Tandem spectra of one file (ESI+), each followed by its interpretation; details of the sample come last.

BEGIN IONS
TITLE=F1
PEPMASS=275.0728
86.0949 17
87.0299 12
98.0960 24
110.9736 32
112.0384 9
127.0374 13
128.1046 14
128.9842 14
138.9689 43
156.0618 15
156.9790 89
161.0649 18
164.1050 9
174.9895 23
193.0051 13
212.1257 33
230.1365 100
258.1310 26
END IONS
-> No confident formula. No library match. Retention 0.3 min.

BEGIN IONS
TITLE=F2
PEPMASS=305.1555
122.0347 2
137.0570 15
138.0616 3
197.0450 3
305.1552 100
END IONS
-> Tentatively Hexaethylene glycol, OCCOCCOCCOCCOCCOCCO (C12H26O7, [M+Na]+). This ion alone may not settle the call. (p = 0.63). Retention 2.2 min.

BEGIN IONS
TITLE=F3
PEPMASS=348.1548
136.0770 6
167.0694 7 C9H11O3+
192.0311 4
208.0940 5 C11H14NO3+
218.0905 4
245.0763 4
248.0670 4
262.0789 5 C12H12N3O4+ loss of C5H10O
263.0890 14 C14H15O5+ loss of C3H7N3
278.1131 100 C13H16N3O4+ loss of C4H6O
279.1139 17
280.1173 5
330.1426 5 C17H20N3O4+ loss of H2O
348.1541 15 C17H22N3O5+ (precursor)
END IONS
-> Tentative composition C17H22N3O5+. (p = 0.67). Retention 2.9 min.

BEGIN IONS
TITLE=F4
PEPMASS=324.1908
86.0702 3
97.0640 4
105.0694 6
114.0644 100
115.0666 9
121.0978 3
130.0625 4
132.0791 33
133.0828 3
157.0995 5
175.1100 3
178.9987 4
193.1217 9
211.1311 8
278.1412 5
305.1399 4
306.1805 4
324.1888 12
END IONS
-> Formula candidates: C16H26N3O4+ (score 0.41, explains 81%). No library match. Retention 3.2 min.

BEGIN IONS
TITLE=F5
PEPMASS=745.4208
365.1393 3
383.1496 4
385.1885 7
391.2001 3
401.1631 6 C15H29O12+
402.1523 3
429.1570 5 C14H30NaO13+
431.1341 3 C13H28NaO14+
431.1760 8 C16H31O13+
432.1727 6
501.2100 9 C18H38NaO14+
502.2050 4
745.4207 100 C32H66NaO17+ (precursor)
END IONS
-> Tentatively HO-PEG16-OH, OCCOCCOCCOCCOCCOCCOCCOCCOCCOCCOCCOCCOCCOCCOCCOCCO (C32H66O17, [M+Na]+). This ion alone may not settle the call. (p = 0.54). Retention 3.6 min.

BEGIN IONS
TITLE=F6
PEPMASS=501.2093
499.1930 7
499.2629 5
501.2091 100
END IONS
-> Ion formula C25H34NaO9+; adduct and structure open. This ion alone may not settle the call. Retention 3.6 min.

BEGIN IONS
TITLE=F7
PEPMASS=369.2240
114.0638 17
147.1128 8
168.0754 13
172.0764 11
175.1095 11
211.1314 10 C12H19O3+
235.1438 10
248.1777 15
278.1856 71
279.1895 18
280.1627 8
283.0831 9
288.1695 9
306.1814 39
324.1902 44
325.1945 14
367.2064 19
369.2243 100 C18H34NaO6+ (precursor)
END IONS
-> Tentative composition C18H34NaO6+. This scan alone may not settle the call. (p = 0.75). Retention 3.6 min.
Structure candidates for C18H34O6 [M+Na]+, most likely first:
26% Phloionic acid, O=C(O)CCCCCCCC(O)C(O)CCCCCCCC(=O)O
6% 10-[2-(2-butoxyethoxy)ethoxy]-10-oxodecanoic acid, CCCCOCCOCCOC(=O)CCCCCCCCC(=O)O
68% something else

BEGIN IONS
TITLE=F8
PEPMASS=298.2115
85.0267 18 C4H5O2+
93.0684 9 C7H9+
114.0648 15 C4H8N3O+
122.0698 10 C6H8N3+
139.1094 27 C9H15O+
157.1222 14 C9H17O2+
163.1215 8 C10H15N2+
168.0742 15 C7H10N3O2+
181.1334 9 C10H17N2O+
185.1529 13 C11H21O2+
206.1636 100 C12H20N3+ loss of C3H8O3
208.1427 11 C11H18N3O+ loss of C4H10O2
224.1736 11 C12H22N3O+ loss of C3H6O2
226.1563 13
234.1586 35 C13H20N3O+ loss of C2H8O2
252.1686 51 C13H22N3O2+ loss of C2H6O
253.1694 8
298.2120 15 C15H28N3O3+ (precursor)
END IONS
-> C15H28N3O3+; most likely C15H27N3O3 as [M+H]+. No structure assigned. (p = 0.76). Retention 4.0 min.

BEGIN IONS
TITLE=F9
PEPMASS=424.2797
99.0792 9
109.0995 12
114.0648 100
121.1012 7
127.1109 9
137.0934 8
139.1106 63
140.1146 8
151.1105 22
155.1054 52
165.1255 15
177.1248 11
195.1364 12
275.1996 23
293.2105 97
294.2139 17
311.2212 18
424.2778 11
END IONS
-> By mass alone: 121.1012 C9H13+. Formula candidates: C22H38N3O5+ (score 0.08, explains 97%). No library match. Retention 4.3 min.

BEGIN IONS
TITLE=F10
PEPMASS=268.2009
81.0430 7 C4H5N2+
81.0688 5 C6H9+
98.9742 5
114.0637 14 C4H8N3O+
124.0916 5
165.1379 42 C10H17N2+
166.1413 5
208.1784 14 C12H22N3+ loss of C2H4O2
236.1741 100 C13H22N3O+ loss of CH4O
237.1774 8
250.1873 7 C14H24N3O+ loss of H2O
268.1988 13 C14H26N3O2+ (precursor)
END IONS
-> C14H26N3O2+; most likely C14H25N3O2 as [M+H]+. No structure assigned. (p = 0.82). Retention 4.4 min.

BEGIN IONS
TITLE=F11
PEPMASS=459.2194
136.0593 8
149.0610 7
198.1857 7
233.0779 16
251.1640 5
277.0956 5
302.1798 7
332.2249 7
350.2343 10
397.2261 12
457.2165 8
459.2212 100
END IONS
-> Tentative composition C20H36NaO10+. This scan alone may not settle the call. Retention 4.4 min.

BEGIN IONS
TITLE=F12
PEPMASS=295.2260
79.0530 37 C6H7+
81.0694 40 C6H9+
91.0530 47 C7H7+
93.0682 47 C7H9+
95.0844 47 C7H11+
105.0682 45 C8H9+
107.0842 44 C8H11+
109.0999 41 C8H13+
119.0849 28 C9H11+
121.0990 31 C9H13+
131.0830 23 C10H11+
133.1004 37 C10H13+
147.1152 47 C11H15+
149.1306 24 C11H17+
151.1112 100 C10H15O+
163.1095 35 C11H15O+
165.1259 40 C11H17O+
277.2169 59
END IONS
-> C18H31O3+; most likely C18H30O3 as [M+H]+. No structure assigned. (p = 0.86). Retention 4.7 min.

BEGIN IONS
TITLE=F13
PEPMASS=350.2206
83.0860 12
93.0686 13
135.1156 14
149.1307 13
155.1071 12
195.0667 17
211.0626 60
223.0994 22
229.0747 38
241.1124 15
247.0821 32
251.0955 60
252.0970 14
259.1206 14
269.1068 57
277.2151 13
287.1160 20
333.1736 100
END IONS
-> By mass alone: 83.0860 C6H11+. No confident formula. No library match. Retention 4.7 min.

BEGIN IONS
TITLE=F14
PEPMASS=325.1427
181.0637 7 C13H9O+
198.0658 5
199.0716 3
207.0819 4
213.0907 45 C14H13O2+
214.0910 4
223.0729 4
224.0836 4
227.0675 4 C14H11O3+ loss of C6H10O
235.0734 27 C16H11O2+ loss of C4H10O2
236.0764 7
237.0881 4
252.0763 6
255.1019 13 C16H15O3+ loss of C4H6O
267.1003 100 C17H15O3+ loss of C3H6O
268.1042 17
323.1807 3
325.1451 9
END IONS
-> C20H21O4+; most likely C20H20O4 as [M+H]+. No structure assigned. (p = 0.81). Retention 5.1 min.

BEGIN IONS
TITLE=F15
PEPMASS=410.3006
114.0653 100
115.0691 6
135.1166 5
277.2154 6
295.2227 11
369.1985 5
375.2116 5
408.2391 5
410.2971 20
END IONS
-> By mass alone: 135.1166 C10H15+. Formula candidates: C22H40N3O4+ (score 0.24, explains 66%). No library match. Retention 5.1 min.

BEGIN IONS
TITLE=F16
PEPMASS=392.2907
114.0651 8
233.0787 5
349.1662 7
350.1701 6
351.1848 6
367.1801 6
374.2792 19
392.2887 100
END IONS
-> Ion formula C22H38N3O3+; adduct and structure open. This scan alone may not settle the call. Retention 5.2 min.

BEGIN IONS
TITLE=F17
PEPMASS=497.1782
129.0528 15
189.0107 3
233.0783 6
277.0648 39
278.0717 6
375.1409 10
376.1475 4
381.0927 10 C19H18NaO7+
497.1764 100 C25H30NaO9+ (precursor)
END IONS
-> C25H30NaO9+; most likely C25H30O9 as [M+Na]+. No structure assigned. Class: Benzene and substituted derivatives. (p = 0.88). Retention 5.7 min.

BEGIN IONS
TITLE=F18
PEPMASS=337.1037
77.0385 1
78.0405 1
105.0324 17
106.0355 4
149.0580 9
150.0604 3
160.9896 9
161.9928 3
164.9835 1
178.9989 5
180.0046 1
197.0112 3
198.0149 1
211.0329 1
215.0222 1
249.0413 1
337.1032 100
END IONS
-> Likely Diethylene glycol dibenzoate, O=C(OCCOCCOC(=O)c1ccccc1)c1ccccc1 (C18H18O5, [M+Na]+). Retention 6.0 min.

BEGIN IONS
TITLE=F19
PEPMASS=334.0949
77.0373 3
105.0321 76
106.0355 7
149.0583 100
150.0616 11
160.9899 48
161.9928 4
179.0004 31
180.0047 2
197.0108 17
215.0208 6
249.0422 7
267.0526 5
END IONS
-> Formula candidates: C10H22Cl2N3O5+ (score 0.15, explains 98%). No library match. Retention 6.0 min.

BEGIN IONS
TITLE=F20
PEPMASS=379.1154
105.0321 71 C7H5O+
106.0359 13
127.0282 5
163.0746 100 C10H11O2+
164.0762 11
317.1763 12
335.1904 24
379.1168 5
END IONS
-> C20H20NaO6+; most likely C20H20O6 as [M+Na]+. No structure assigned. (p = 0.79). Retention 6.7 min.
Structure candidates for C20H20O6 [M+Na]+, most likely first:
6% CC(COC(=O)C(C)OC(=O)c1ccccc1)OC(=O)c1ccccc1 (in silico)
4% CC(COC(=O)c1ccccc1)OC(=O)C(C)OC(=O)c1ccccc1 (in silico)
90% something else

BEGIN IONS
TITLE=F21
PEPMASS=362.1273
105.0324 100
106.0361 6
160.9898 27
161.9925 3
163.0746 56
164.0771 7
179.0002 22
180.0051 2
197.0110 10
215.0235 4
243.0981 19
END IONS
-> Formula candidates: C18H21ClN3O3+ (score 0.10, explains 89%). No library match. Retention 6.8 min.

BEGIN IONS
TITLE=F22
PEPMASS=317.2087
79.0553 8 C6H7+
105.0319 5
149.0574 24
317.2086 100 C18H30NaO3+ (precursor)
END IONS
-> A weak lead: FA 18:3;O, C18H30O3, [M+Na]+. This ion alone may not settle the call. (p = 0.66). Retention 6.8 min.

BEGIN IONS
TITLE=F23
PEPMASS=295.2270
79.0531 34 C6H7+
81.0325 90 C5H5O+
81.0682 34 C6H9+
91.0529 21 C7H7+
93.0686 42 C7H9+
95.0482 66 C6H7O+
95.0835 29 C7H11+
105.0694 49 C8H9+
107.0844 52 C8H11+
109.0641 23 C7H9O+
109.1002 40 C8H13+
119.0846 25 C9H11+
133.0999 36 C10H13+
147.1162 40 C11H15+
151.1106 100 C10H15O+
161.1318 21 C12H17+
165.1259 83 C11H17O+
277.2150 31 C18H29O2+ loss of H2O
END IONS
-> Likely the lipid FA 18:3;O (C18H30O3, [M+H]+). (p = 0.70). Retention 6.8 min.

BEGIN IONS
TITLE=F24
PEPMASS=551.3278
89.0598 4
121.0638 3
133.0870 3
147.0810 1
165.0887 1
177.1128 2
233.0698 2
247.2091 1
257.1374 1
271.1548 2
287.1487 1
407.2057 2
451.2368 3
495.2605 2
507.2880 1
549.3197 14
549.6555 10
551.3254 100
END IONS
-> Neutral losses: C4H8 to 495.2605. By mass alone: 89.0598 C4H9O2+. Often a marker: 89.0598 (polyethylene glycol unit); isomers are possible. No confident formula. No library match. Retention 6.9 min.

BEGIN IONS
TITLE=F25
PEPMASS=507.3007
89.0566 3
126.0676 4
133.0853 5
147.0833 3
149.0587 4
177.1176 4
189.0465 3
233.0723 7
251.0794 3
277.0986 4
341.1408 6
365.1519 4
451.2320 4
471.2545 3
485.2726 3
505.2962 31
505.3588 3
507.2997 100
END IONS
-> Neutral losses: C4H8 to 451.2320. No confident formula. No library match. Retention 7.0 min.

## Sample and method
Organism: Homo sapiens
Mass spectrometer: maXis
Treatment: after probiotic supplement
Material: vaginal swab
Method: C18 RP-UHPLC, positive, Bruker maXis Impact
Clinical group: pregnant
Dataset: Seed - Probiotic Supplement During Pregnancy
